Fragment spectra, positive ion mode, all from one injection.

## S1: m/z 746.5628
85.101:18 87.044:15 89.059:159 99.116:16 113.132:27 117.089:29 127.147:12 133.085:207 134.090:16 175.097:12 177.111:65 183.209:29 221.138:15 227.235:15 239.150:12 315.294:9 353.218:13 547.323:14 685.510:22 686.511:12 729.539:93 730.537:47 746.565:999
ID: [M+NH4]+ of C37H76O13; a weak lead is CCCCCCCCCCCCCOCCOCCOCCOCCOCCOCCOCCOCCOCCOCCOCCOCCO or something close to it. Likely class: Organooxygen compounds. This scan alone may not settle the call. Confidence 0.51. Eluted at 6.6 min.
Peak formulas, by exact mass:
  85.101 C6H13+
  87.044 C4H7O2+
  99.116 C7H15+
  113.132 C8H17+
  133.085 C6H13O3+
  175.097 C8H15O4+
  177.111 C8H17O4+
  221.138 C10H21O5+
  239.150 C10H23O6+
  353.218 C16H33O8+
  685.510 C35H73O12+
  729.539 C37H77O13+
  746.565 C37H80NO13+ precursor
Candidates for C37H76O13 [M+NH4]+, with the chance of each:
  CCCCCCCCCCCCCOCCOCCOCCOCCOCCOCCOCCOCCOCCOCCOCCOCCO: 36%
  something else: 64%

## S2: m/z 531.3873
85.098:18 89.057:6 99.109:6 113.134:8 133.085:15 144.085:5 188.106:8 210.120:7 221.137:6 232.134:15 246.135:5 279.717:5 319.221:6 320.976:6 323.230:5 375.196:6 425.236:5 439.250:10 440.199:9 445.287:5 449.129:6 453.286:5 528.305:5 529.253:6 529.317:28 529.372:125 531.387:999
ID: Tentative composition C27H56NaO8+. Another ion of the same compound would help confirm this. Eluted at 6.4 min.

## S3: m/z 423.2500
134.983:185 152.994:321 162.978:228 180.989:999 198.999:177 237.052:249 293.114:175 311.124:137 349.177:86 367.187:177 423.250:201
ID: Likely dibutyl 2-dibutoxyphosphorylbutanedioate, CCCCOC(=O)CC(C(=O)OCCCC)P(=O)(OCCCC)OCCCC (C20H39O7P, [M+H]+). Confidence 0.76. Eluted at 6.6 min.
Peak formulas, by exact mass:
  152.994 C3H6O5P+
  162.978 C4H4O5P+
  180.989 C4H6O6P+
  198.999 C4H8O7P+
  237.052 C8H14O6P+
  293.114 C12H22O6P+
  311.124 C12H24O7P+
  349.177 C16H30O6P+
  367.187 C16H32O7P+
  423.250 C20H40O7P+ precursor
Candidates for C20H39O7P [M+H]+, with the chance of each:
  dibutyl 2-dibutoxyphosphorylbutanedioate, CCCCOC(=O)CC(C(=O)OCCCC)P(=O)(OCCCC)OCCCC: 76%
  something else: 24%

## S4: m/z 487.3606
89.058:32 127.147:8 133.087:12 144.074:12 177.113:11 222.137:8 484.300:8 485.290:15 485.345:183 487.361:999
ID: Tentative composition C25H52NaO7+. Another ion of the same compound would help confirm this. Eluted at 6.4 min.

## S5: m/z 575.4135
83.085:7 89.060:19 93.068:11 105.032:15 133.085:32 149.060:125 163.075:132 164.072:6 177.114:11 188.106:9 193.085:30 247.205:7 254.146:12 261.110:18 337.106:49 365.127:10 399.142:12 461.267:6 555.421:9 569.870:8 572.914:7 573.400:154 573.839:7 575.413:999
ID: Likely formula C29H60O9 ([M+Na]+, ion C29H60NaO9+). Likely class: Organooxygen compounds. Another ion of the same compound would help confirm this. Confidence 0.80. Eluted at 6.4 min.
Peak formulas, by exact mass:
  83.085 C6H11+
  89.060 C4H9O2+
  133.085 C6H13O3+
  149.060 C9H9O2+
  163.075 C10H11O2+
  193.085 C11H13O3+
  247.205 C17H27O+
  575.413 C29H60NaO9+ precursor

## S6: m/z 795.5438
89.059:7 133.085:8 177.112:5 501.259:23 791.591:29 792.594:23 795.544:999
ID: Tentative composition C39H80NaO14+. Another ion of the same compound would help confirm this. Eluted at 6.6 min.

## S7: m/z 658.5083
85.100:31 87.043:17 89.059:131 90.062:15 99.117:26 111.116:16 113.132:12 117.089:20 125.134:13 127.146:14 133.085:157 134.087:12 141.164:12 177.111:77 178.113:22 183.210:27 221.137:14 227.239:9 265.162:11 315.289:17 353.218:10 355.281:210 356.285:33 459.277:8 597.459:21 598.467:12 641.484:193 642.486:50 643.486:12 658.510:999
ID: Likely formula C33H68O11 ([M+NH4]+, ion C33H72NO11+). This scan alone may not settle the call. Confidence 0.81. Eluted at 6.6 min.
Peak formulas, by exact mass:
  87.043 C4H7O2+
  89.059 C4H9O2+
  99.117 C7H15+
  111.116 C8H15+
  113.132 C8H17+
  133.085 C6H13O3+
  141.164 C10H21+
  183.210 C13H27+
  221.137 C10H21O5+
  315.289 C19H39O3+
  353.218 C16H33O8+
  459.277 C20H43O11+
  597.459 C31H65O10+
  641.484 C33H69O11+
  658.510 C33H72NO11+ precursor
Candidates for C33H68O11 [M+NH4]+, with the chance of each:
  C13-Alcohol-10-ethoxylate, CCCCCCCCCCCCCOCCOCCOCCOCCOCCOCCOCCOCCOCCOCCO: 31%
  CCCCCCCOCCOCCOCCOCCOCCOCCOCCOCCOCCOCCOCCCCCC: 3%
  something else: 66%

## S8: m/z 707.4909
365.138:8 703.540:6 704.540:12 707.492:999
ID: Tentative composition C35H72NaO12+. Another ion of the same compound would help confirm this. Eluted at 6.5 min.

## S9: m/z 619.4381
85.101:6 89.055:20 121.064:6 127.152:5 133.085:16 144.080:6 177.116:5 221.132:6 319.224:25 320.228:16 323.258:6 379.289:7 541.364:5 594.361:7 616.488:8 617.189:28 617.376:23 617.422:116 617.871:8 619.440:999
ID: Tentative composition C31H64NaO10+. Another ion of the same compound would help confirm this. Eluted at 6.4 min.

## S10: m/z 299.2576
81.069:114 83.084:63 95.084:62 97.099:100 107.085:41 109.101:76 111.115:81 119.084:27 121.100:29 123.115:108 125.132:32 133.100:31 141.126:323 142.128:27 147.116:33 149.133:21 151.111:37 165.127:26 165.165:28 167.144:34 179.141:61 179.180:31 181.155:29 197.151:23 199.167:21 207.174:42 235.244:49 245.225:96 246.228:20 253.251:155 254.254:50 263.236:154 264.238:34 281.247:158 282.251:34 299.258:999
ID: Likely formula C18H34O3 ([M+H]+, ion C18H35O3+). Likely class: Fatty Acyls. Confidence 0.88. Eluted at 6.6 min.
Peak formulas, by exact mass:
  81.069 C6H9+
  83.084 C6H11+
  107.085 C8H11+
  109.101 C8H13+
  125.132 C9H17+
  133.100 C10H13+
  141.126 C9H17O+
  147.116 C11H15+
  149.133 C11H17+
  151.111 C10H15O+
  167.144 C11H19O+
  245.225 C18H29+
  253.251 C17H33O+
  263.236 C18H31O+
  281.247 C18H33O2+
  299.258 C18H35O3+ precursor
Candidates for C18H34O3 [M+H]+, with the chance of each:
  10-Oxooctadecanoic acid, CCCCCCCCC(=O)CCCCCCCCC(=O)O: 26%
  FA 18:1+1O, CCCCCCCCC1OC1CCCCCCCC(=O)O: 5%
  something else: 69%

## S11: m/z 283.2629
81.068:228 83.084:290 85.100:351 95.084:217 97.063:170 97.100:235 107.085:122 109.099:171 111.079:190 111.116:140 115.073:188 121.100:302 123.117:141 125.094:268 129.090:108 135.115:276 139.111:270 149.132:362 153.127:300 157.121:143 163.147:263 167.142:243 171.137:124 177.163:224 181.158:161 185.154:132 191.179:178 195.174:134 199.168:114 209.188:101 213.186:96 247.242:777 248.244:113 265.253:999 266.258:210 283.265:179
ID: Ion formula C18H35O2+; adduct and structure open. This scan alone may not settle the call. Confidence 0.98. Eluted at 6.4 min.
Peak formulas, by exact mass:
  107.085 C8H11+
  111.116 C8H15+
  121.100 C9H13+
  123.117 C9H15+
  129.090 C7H13O2+
  139.111 C9H15O+
  149.132 C11H17+
  153.127 C10H17O+
  167.142 C11H19O+
  171.137 C10H19O2+
  181.158 C12H21O+
  185.154 C11H21O2+
  195.174 C13H23O+
  213.186 C13H25O2+
  247.242 C18H31+
  265.253 C18H33O+
  283.265 C18H35O2+ precursor

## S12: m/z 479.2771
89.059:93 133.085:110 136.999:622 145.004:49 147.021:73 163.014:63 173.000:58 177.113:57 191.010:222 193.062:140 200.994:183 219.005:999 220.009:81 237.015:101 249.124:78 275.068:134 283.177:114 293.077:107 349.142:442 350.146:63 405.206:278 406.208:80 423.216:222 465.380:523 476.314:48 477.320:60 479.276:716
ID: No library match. No formula scored well. Precursor loses C4H8 to 423.216. Small ions: 89.059 C4H9O2+. Eluted at 6.6 min.

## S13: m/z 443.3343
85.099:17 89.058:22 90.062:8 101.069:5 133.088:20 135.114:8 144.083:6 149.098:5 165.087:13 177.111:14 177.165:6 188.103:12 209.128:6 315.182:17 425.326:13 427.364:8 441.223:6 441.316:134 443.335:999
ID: Tentative composition C23H48NaO6+. Another ion of the same compound would help confirm this. Eluted at 6.4 min.

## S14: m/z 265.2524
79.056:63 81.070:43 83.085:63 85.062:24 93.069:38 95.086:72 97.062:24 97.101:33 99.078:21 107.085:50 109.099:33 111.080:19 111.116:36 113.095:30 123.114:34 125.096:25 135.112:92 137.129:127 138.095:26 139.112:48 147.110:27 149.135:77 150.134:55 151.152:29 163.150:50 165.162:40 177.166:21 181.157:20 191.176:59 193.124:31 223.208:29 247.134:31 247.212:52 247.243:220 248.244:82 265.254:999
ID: Ion formula C18H33O+; adduct and structure open. Eluted at 6.4 min.

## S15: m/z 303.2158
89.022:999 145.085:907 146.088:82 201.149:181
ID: Likely formula C16H30O5 ([M+H]+, ion C16H31O5+). This scan alone may not settle the call. Confidence 0.88. Eluted at 6.6 min.
Peak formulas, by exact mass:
  145.085 C7H13O3+
  201.149 C11H21O3+
Candidates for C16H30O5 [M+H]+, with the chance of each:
  dibutyl 2-butoxybutanedioate, CCCCOC(=O)CC(OCCCC)C(=O)OCCCC: 40%
  bis(2-methylpropyl) 2-(2-methylpropoxy)butanedioate, CC(C)COC(=O)CC(OCC(C)C)C(=O)OCC(C)C: 12%
  something else: 48%

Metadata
Source: Homo sapiens
Mass spectrometer: maXis
Material: feces
Data set: Danone fermentation study
MassIVE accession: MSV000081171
